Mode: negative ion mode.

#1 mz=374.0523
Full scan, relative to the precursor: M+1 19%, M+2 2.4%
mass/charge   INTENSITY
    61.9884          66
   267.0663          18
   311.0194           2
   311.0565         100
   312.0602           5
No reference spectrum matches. Tentative formulas, best first: C9H18N3O9P2- (90% of fragment height); C18H16NO4S2- (86% of fragment height). Retention time: 460 s. Collision energy 30.

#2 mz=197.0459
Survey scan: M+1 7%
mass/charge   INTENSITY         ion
   123.0088           4
   140.9512           2
   166.9985           8
   182.0222         100  C8H6O5-•
   183.0258           3
   197.0456          27 precursor
[M-H]- of C9H10O5; probably Syringic acid, COc1cc(C(=O)O)cc(OC)c1O or a near isomer. Likely class: Benzene and substituted derivatives. (p = 0.77). Retention time: 430 s. Collision energy 30.
Candidates for C9H10O5 [M-H]-, with the chance of each: Syringic acid, COc1cc(C(=O)O)cc(OC)c1O: 36%; something else: 64%

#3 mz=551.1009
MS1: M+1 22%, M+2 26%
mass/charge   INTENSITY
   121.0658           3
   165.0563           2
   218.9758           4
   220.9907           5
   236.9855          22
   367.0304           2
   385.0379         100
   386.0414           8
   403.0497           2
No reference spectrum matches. Tentative formulas, best first: C20H27N2O12S2- (87% of fragment height). Retention time: 425 s. Collision energy 30.

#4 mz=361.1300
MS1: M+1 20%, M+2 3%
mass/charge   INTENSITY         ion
    59.0138           2   C2H3O2-
    77.0488           2
    96.0209           2
   120.0804           2
   121.0292           3   C7H5O2-
   122.0374           2  C7H6O2-•
   123.0446           3   C7H7O2-
   124.0517           2
   135.0452          15   C8H7O2-
   136.0484           5
   137.0495           3
   162.0683           2 C10H10O2-•
   165.0556           4   C9H9O3-
   179.0349          11   C9H7O4-
   179.0712           8 C10H11O3-
   180.0388           4
   181.0401           5
   201.1140           2
   215.1191           4
   255.1497           4
   263.8470           2
   270.7094           2
   271.0976          20 C16H15O4- (C3H6O3 lost)
   283.0965           7 C17H15O4- (C2H6O3 lost)
   287.1400           3
   301.1077          12 C17H17O5- (C2H4O2 lost)
   331.1191           3 C18H19O6- (CH2O lost)
   343.1193           7 C19H19O6- (H2O lost)
   343.1794           2
   357.6665           2
   361.1298         100 precursor
Tentative composition C19H21O7-. (p = 0.80). Retention time: 456 s. Collision energy 30.

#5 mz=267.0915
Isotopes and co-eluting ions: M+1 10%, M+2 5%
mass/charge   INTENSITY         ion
    96.9600          82     HO4S-
   187.1339          15 C10H19O3- (SO3 lost)
   204.0626           2
   267.0909         100 precursor
The ion is C10H19O6S-. This scan alone may not settle the call. (p = 0.92). Retention time: 459 s. Collision energy 30.

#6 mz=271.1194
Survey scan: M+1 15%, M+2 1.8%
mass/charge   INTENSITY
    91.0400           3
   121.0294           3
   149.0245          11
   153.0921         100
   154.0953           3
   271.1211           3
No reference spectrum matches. Tentative formulas, best first: C13H19O6- (71% of fragment height). If right, neutral C13H20O6, [M-H]-. Assuming C13H19O6-: peaks explained: 153.0921 C9H13O2-, 149.0245 C8H5O3-. Retention time: 485 s. Collision energy 30.

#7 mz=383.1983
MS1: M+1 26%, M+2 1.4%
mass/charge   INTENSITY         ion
    58.0299          11   C2H4NO-
    61.0845           1
    81.9532           2
    93.0345           2    C6H5O-
   109.9323           1
   112.0765           2  C6H10NO-
   121.0661           2    C8H9O-
   129.1032           9 C6H13N2O-
   134.1450           1
   136.0995           1
   147.0455           2   C9H7O2-
   162.8780           1
   164.0723           2 C9H10NO2-
   171.1138          12 C8H15N2O2-
   235.1451          37 C13H19N2O2-
   253.1238           8 C17H17O2-
   255.1292           3
   277.1559          15 C15H21N2O3-
   283.1319           1
   301.1445          28 C18H21O4- (C4H6N2 lost)
   302.1480           3
   303.1512          17 C20H19N2O- (C2H8O3 lost)
   383.1977         100 precursor
Tentative composition C22H27N2O4-. (p = 0.75). Retention time: 474 s. Collision energy 30.
Candidates for C22H28N2O4 [M-H]-, with the chance of each: CCC(CNC(=O)CCc1ccc(O)cc1)NC(=O)CCc1ccc(O)cc1: 29%; O=C1CC(c2ccc3c(c2)OCO3)N1C1(C(=O)NC2CCCC2)CCCCC1: 3%; something else: 68%

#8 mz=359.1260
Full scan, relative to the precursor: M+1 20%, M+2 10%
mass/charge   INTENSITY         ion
   124.0767           4
   134.0373          12  C8H6O2-•
   146.0614          11   C9H8NO-
   148.0772           4
   149.0611          11   C9H9O2-
   150.0925           6  C9H12NO-
   171.1032           3
   178.0273          19  C9H6O4-•
   193.0508         100  C10H9O4-
   194.0550           2
   201.1141           2
   215.1199           4
   241.0982           2
   243.1140          19 C14H15N2O2-
   243.1512           4
   271.1492           8
   287.1418           6
   315.1357          52 C17H19N2O4- (CO2 lost)
   315.1727           2
   316.1399           3
   359.1255          54 precursor
Likely formula C18H20N2O6 ([M-H]-, ion C18H19N2O6-). Likely class: Tetrapyrroles and derivatives. This scan alone may not settle the call. (p = 0.92). Retention time: 488 s. Collision energy 30.
Candidates for C18H20N2O6 [M-H]-, with the chance of each: CC1=C(CCC(=O)O)C(=Cc2[nH]c(C=O)c(C)c2CCC(=O)O)NC1=O (in silico): 11%; something else: 89%

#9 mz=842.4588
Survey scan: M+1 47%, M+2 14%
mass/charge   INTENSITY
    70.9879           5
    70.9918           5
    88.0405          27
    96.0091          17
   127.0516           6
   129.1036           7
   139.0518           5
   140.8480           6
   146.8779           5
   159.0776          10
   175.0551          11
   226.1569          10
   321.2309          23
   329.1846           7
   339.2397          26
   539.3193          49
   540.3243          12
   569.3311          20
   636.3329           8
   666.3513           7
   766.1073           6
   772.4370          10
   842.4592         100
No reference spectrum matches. No confident formula. Retention time: 506 s. Collision energy 30.

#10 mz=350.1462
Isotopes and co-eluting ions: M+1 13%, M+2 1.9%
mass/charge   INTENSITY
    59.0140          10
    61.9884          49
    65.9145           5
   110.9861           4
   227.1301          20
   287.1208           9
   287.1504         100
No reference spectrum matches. Tentative formulas, best first: C14H24NO9- (73% of fragment height). Retention time: 478 s. Collision energy 30.

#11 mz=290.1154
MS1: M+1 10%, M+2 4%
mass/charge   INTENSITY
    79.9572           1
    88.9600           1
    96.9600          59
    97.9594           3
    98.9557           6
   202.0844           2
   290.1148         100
Likely formula C13H22O5S ([M-H]-, ion C13H21O5S-). The selected precursor is its M+1 isotope peak. (p = 0.82). Retention time: 477 s. Collision energy 30.

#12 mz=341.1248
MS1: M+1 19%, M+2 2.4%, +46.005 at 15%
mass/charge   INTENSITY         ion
    59.0138           4
   121.0295         100   C7H5O2-
   341.1246          64 precursor
Likely formula C16H22O8 ([M-H]-, ion C16H21O8-). Likely class: Benzene and substituted derivatives. This scan alone may not settle the call. (p = 0.92). Retention time: 483 s. Collision energy 30.
Candidates for C16H22O8 [M-H]-, with the chance of each: O=C(O)c1ccc(C(=O)OCCOCCOCCOCCO)cc1 (in silico): 14%; bis[2-(2-hydroxyethoxy)ethyl] benzene-1,4-dicarboxylate, O=C(OCCOCCO)c1ccc(C(=O)OCCOCCO)cc1: 5%; O=C(O)c1cccc(C(=O)OCCOCCOCCOCCO)c1 (in silico): 3%; something else: 78%

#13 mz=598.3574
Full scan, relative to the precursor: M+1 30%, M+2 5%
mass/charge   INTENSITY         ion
    73.0407           2  C2H5N2O-
    88.0404          15  C3H6NO2-
    98.0249           1  C4H4NO2-
   115.0874           4 C5H11N2O-
   151.0877           6 C8H11N2O-
   157.1343           2 C8H17N2O-
   166.0876           1 C9H12NO2-
   168.1140           6 C8H14N3O-
   169.0984           3 C8H13N2O2-
   186.1248          13 C8H16N3O2-
   200.1402           1 C9H18N3O2-
   201.1246           4 C9H17N2O3-
   214.1566           3 C10H20N3O2-
   239.1518           2 C11H19N4O2-
   257.1619           2 C11H21N4O3-
   258.1457           3 C11H20N3O4-
   275.8213           1
   281.1990           3
   313.2236           2 C15H29N4O3-
   338.2201           9 C16H28N5O3-
   339.2228           1
   356.2308          19 C16H30N5O4-
   357.2157           2
   413.2501           1 C18H33N6O5-
   428.2529           3 C21H36N2O7-•
   541.3392           2
   598.3569         100 precursor
Tentative composition C27H48N7O8-. (p = 0.58). Retention time: 438 s. Collision energy 30.
Candidates for C27H49N7O8 [M-H]-, with the chance of each: CC(NC(=O)C(C)NC(=O)C(C)NC(=O)C(C)NC(=O)C(NC(=O)C(NC(=O)C(N)C(C)C)C(C)C)C(C)C)C(=O)O: 39%; something else: 61%

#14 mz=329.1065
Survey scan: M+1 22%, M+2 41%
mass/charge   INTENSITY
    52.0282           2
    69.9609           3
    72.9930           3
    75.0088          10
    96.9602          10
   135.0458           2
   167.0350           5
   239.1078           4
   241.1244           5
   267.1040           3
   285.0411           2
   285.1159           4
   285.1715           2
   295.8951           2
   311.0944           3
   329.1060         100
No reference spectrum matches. No confident formula. Losses from the precursor: H2O to 311.0944, CO2 to 285.1159. Retention time: 427 s. Collision energy 30.

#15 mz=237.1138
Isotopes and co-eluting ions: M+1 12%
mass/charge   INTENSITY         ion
    73.0296           2
   135.0816         100   C9H11O-
   136.0849           3
   237.1134          15 precursor
Likely formula C13H18O4 ([M-H]-, ion C13H17O4-). (p = 0.71). Retention time: 443 s. Collision energy 30.

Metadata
MS platform: Thermo Scientific Q Exactive Plus
